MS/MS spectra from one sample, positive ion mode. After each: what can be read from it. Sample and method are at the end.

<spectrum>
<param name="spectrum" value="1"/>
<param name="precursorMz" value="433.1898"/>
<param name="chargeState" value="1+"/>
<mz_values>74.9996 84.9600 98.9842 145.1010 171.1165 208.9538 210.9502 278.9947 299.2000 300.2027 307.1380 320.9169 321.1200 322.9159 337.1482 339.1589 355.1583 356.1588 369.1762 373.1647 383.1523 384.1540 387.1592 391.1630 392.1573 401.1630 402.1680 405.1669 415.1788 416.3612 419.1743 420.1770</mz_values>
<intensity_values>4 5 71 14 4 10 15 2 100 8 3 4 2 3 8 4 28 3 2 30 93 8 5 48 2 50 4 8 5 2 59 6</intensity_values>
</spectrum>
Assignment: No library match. No formula scored well. Mass differences fit CH4O to 401.1630. Elutes at 13.6 min.

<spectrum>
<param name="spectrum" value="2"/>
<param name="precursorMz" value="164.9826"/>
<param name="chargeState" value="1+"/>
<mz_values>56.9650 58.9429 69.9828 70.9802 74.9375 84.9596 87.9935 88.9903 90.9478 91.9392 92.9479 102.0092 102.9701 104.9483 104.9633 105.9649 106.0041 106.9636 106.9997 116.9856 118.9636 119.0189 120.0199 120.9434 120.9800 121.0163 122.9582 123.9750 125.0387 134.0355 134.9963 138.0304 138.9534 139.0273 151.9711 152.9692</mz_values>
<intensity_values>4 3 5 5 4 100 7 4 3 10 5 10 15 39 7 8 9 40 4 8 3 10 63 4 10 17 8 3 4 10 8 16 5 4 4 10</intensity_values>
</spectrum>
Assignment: Reads as inorganic or metal-containing ion. Elutes at 14.0 min.

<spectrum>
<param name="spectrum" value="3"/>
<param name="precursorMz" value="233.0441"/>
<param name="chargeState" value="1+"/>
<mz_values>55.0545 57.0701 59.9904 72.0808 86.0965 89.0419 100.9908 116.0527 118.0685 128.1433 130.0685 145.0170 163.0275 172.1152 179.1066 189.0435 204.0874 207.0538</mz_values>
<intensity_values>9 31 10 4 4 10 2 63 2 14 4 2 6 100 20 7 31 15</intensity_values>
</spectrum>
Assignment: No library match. No formula scored well. Elutes at 13.9 min.

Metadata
Organism or sample type: Mus musculus
Mass spectrometer: Q Exactive HF
Study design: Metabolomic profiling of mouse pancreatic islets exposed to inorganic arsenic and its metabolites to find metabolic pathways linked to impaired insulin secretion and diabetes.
Material: pancreatic islets
Title: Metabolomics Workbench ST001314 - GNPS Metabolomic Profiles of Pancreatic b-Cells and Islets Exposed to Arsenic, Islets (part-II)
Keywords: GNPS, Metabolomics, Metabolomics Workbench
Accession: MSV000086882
